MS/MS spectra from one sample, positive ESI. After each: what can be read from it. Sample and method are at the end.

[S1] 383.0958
383.095;100.0 <precursor> / 185.042;34.3 <C6H10NaO5+> / 221.042;16.4 <C9H10NaO5+> / 353.092;13.5 / 189.043;10.0 / 157.049;5.7 <C7H9O4+> / 183.099;4.9 <C8H16NaO3+> / 85.029;4.4 <C4H5O2+> / 257.032;4.1 / 207.055;3.8 / 97.028;3.7 <C5H5O2+> / 335.081;3.5 / 223.094;3.4 <C10H16NaO4+> / 127.039;3.0 <C6H7O3+> / 125.096;2.8 / 324.762;2.6 / 131.174;2.3
What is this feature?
Ion C15H20NaO10+, likely [M+Na]+ of C15H20O10; structure open. (p = 0.87). RT 0.9 min.

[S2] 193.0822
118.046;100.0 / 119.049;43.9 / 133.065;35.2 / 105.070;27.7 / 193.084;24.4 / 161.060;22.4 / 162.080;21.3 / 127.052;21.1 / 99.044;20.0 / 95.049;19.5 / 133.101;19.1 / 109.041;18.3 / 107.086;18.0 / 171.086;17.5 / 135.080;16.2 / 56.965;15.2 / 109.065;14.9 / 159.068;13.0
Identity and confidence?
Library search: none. No confident formula. By mass alone: 109.065 C7H9O+, 107.086 C8H11+, 99.044 C5H7O2+, 95.049 C6H7O+. RT 0.9 min.

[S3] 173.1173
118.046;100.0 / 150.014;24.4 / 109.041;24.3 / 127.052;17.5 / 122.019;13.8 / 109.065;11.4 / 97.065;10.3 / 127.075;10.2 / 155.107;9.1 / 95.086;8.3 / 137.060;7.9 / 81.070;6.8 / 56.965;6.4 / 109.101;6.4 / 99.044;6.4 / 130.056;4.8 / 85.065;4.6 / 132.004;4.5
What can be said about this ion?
Ion C9H17O3+, likely [M+H]+ of C9H16O3; structure open. Some main peaks are unassigned, so the spectrum may be mixed. RT 0.9 min.

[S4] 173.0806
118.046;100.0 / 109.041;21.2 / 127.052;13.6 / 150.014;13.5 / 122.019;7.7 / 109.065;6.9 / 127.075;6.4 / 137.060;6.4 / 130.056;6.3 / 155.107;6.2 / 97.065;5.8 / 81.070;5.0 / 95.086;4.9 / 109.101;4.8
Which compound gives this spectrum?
The ion is C8H13O4+. This scan alone may not settle the call. Some main peaks are unassigned, so the spectrum may be mixed. RT 0.9 min.

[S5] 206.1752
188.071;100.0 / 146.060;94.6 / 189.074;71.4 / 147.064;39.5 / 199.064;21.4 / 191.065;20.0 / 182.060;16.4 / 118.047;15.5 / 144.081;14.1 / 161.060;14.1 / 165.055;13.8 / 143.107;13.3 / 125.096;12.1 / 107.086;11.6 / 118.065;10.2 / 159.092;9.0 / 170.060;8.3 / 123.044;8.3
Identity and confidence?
Ion formula probably C10H24NO3+. Some main peaks are unassigned, so the spectrum may be mixed. RT 0.9 min.

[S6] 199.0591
140.047;100.0 <C7H8O3+•> / 95.049;72.3 <C6H7O+> / 135.080;36.9 / 123.044;34.3 <C7H7O2+> / 118.046;32.2 / 153.091;29.6 / 74.097;28.1 / 181.086;26.6 / 155.070;25.9 <C8H11O3+> / 139.076;25.3 / 93.070;22.0 <C7H9+> / 149.024;21.3 <C8H5O3+> / 163.076;19.5 / 99.044;18.6 <C5H7O2+> / 111.081;17.8 <C7H11O+> / 109.065;17.3 <C7H9O+> / 181.050;14.2 <C9H9O4+> / 107.086;13.9
What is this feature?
Ion C9H11O5+, likely [M+H]+ of C9H10O5; structure open. This scan alone may not settle the call. (p = 0.71). RT 0.9 min.
Ranked candidates for C9H10O5 [M+H]+: Syringic acid, COc1cc(C(=O)O)cc(OC)c1O, p=0.31 | 3-Hydroxy-4,5-dimethoxybenzoic acid, COc1cc(C(=O)O)cc(O)c1OC, p=0.08 | not listed, p=0.61

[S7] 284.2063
239.149;100.0 <C10H23O6+> / 89.060;75.8 <C4H9O2+> / 133.086;67.4 / 125.096;12.5 / 114.092;10.6 / 243.031;8.5 / 177.112;8.4 / 206.069;8.2 / 217.074;6.1 / 215.059;4.9 / 107.086;4.5 <C8H11+> / 99.044;4.3 <C5H7O2+> / 240.152;4.0
Identity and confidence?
Ion C12H30NO6+, likely [M+NH4]+ of C12H26O6; structure open. (p = 0.83). RT 0.9 min.
Ranked candidates for C12H26O6 [M+NH4]+: 3,6,9,12,15-Pentaoxaheptadecan-1-ol, CCOCCOCCOCCOCCOCCO, p=0.30 | not listed, p=0.70

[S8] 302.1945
102.091;100.0 <C5H12NO+> / 302.196;59.8 <precursor> / 123.117;28.8 <C9H15+> / 62.061;6.8 <C2H8NO+> / 81.070;6.5 <C6H9+> / 217.074;4.7
Annotation?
Tentatively CC1(C)CC(OC(=O)CCC(=O)O)CC(C)(C)N1CCO (C15H27NO5, [M+H]+). (p = 0.63). RT 1.0 min.
Ranked candidates for C15H27NO5 [M+H]+: CC1(C)CC(OC(=O)CCC(=O)O)CC(C)(C)N1CCO, p=0.63 | CC1(C)CC(O)CC(C)(C)N1CCOC(=O)CCC(=O)O, p=0.05 | CCON1C(C)(C)CC(OC(=O)CCC(=O)O)CC1(C)C, p=0.04 | CC(O)N1C(C)(C)CC(OC(=O)CCC(=O)O)CC1(C)C, p=0.03 | not listed, p=0.25

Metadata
Species: Homo sapiens
MS platform: Q Exactive
Preparation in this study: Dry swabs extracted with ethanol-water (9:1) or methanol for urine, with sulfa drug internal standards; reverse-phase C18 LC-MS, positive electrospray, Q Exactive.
Method: C18 positive ESI, Q Exactive
Material: nasal cavity
Extract: ethanol-water (9:1)
Clinical group: healthy
Dataset: Amerindians UrbanizationGradient
